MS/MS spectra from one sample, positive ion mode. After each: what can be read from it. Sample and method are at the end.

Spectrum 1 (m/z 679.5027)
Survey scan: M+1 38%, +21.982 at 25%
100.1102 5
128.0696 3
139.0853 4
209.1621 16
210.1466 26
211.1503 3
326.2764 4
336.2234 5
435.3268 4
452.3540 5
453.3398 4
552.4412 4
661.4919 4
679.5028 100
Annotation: Tentatively O=C1CCCCC(=O)NCCCCCCNC(=O)CCCCC(=O)NCCCCCCNC(=O)CCCCC(=O)NCCCCCCN1 or a related isomer (C36H66N6O6, [M+H]+). This scan alone may not settle the call. Retention time: 494 s. Energy setting: 20.
Peak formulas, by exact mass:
  679.5028 C36H67N6O6+ (precursor)
  661.4919 C36H65N6O5+ loss of H2O
  552.4412 C30H58N5O4+
  452.3540 C24H46N5O3+
  326.2764 C18H36N3O2+
  210.1466 C12H20NO2+
  139.0853 C7H11N2O+
  128.0696 C6H10NO2+
  100.1102 C6H14N+
Structure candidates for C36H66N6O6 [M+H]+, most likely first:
  O=C1CCCCC(=O)NCCCCCCNC(=O)CCCCC(=O)NCCCCCCNC(=O)CCCCC(=O)NCCCCCCN1, p=29%
  none of these, p=71%

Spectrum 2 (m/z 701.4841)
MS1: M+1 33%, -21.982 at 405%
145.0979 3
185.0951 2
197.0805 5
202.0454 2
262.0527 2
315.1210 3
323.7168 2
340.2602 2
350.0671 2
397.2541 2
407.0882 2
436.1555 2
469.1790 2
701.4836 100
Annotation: C36H66N6NaO6+; most likely C36H66N6O6 as [M+Na]+. No structure assigned. This ion alone may not settle the call. Retention time: 494 s. Energy setting: 20.
Peak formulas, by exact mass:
  701.4836 C36H66N6NaO6+ (precursor)
  185.0951 C13H13O+

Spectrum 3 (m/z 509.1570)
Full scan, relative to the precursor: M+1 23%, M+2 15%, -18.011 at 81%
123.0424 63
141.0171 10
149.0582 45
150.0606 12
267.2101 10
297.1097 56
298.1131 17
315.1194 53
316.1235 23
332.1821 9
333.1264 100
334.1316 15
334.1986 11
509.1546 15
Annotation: Tentative composition C22H30NaO12+. This scan alone may not settle the call. Retention time: 495 s. Energy setting: 20.
Peak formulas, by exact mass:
  509.1546 C22H30NaO12+ (precursor)
  333.1264 C16H22NaO6+
  297.1097 C16H18NaO4+
  141.0171 C6H5O4+

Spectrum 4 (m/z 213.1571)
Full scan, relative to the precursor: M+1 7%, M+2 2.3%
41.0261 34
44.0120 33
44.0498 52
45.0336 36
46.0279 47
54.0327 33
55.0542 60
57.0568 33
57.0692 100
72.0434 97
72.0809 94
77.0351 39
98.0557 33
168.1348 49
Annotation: Tentative composition C11H21N2O2+. This scan alone may not settle the call. Retention time: 495 s. Energy setting: 20.
Peak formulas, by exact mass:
  72.0809 C4H10N+
  72.0434 C3H6NO+
  57.0692 C4H9+
  55.0542 C4H7+
  54.0327 C3H4N+
  46.0279 CH4NO+
  45.0336 C2H5O+
  44.0498 C2H6N+
  44.0120 CH2NO+
Structure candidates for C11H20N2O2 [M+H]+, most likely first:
  3,6-diethoxy-2-propan-2-yl-2,5-dihydropyrazine, CCOC1=NC(C(C)C)C(OCC)=NC1, p=12%
  none of these, p=88%

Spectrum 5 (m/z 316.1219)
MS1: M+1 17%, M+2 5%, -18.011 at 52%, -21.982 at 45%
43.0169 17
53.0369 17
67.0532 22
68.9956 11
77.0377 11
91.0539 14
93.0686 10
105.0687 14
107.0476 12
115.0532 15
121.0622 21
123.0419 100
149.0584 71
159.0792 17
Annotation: Fragments with one fitting formula: 43.0169 C2H3O+. No confident formula. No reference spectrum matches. Retention time: 496 s. Energy setting: 20.

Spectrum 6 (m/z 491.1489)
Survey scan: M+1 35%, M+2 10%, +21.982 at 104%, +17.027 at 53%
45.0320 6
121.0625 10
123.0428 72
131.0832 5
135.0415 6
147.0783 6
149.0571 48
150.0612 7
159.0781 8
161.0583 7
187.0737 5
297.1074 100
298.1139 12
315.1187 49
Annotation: Tentative composition C24H27O11+. Retention time: 496 s. Energy setting: 20.
Peak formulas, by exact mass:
  315.1187 C18H19O5+
  297.1074 C18H17O4+
  187.0737 C12H11O2+
  161.0583 C10H9O2+
  159.0781 C11H11O+
  149.0571 C9H9O2+
  147.0783 C10H11O+
  135.0415 C8H7O2+
  131.0832 C10H11+
  123.0428 C7H7O2+
  121.0625 C8H9O+
  45.0320 C2H5O+

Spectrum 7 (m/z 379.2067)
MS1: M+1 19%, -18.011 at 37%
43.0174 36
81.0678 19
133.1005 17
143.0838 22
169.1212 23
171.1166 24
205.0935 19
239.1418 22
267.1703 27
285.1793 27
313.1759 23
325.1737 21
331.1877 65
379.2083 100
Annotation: Tentative composition C21H31O6+. This scan alone may not settle the call. Retention time: 497 s. Energy setting: 20.
Peak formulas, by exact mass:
  379.2083 C21H31O6+ (precursor)
  331.1877 C20H27O4+ loss of CH4O2
  313.1759 C20H25O3+ loss of CH6O3
  267.1703 C19H23O+
  171.1166 C13H15+
  169.1212 C10H17O2+
  143.0838 C11H11+
  133.1005 C10H13+
  81.0678 C6H9+
  43.0174 C2H3O+
Structure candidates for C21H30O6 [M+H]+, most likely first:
  6-beta-Hydroxycortisol, CC12CCC(=O)C=C1C(O)CC1C2C(O)CC2(C)C1CCC2(O)C(=O)CO, p=17%
  18-hydroxycortisol, CC12CCC(=O)C=C1CCC1C2C(O)CC2(CO)C1CCC2(O)C(=O)CO, p=3%
  none of these, p=80%

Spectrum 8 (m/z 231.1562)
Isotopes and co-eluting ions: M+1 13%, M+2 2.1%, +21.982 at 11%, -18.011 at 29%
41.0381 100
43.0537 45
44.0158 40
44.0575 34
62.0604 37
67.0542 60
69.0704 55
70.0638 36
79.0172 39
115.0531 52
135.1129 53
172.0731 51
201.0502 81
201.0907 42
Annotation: Fragments with one fitting formula: 70.0638 C4H8N+, 43.0537 C3H7+, 41.0381 C3H5+. Possible markers: 70.0638 (proline immonium). No confident formula. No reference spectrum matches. Retention time: 497 s. Energy setting: 20.

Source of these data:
Species: Homo sapiens
Mass spectrometer: Bruker TIMS tof MS
Sample metadata: extract: FASP filtrate; material: urine; sample source: Urine; factor: Metabolite peak Area; chromatography: Reversed phase; Bruker Intensity Solo 1.8 C18-2 (2.1 × 100 mm 1.8 μm 90 Å)
Data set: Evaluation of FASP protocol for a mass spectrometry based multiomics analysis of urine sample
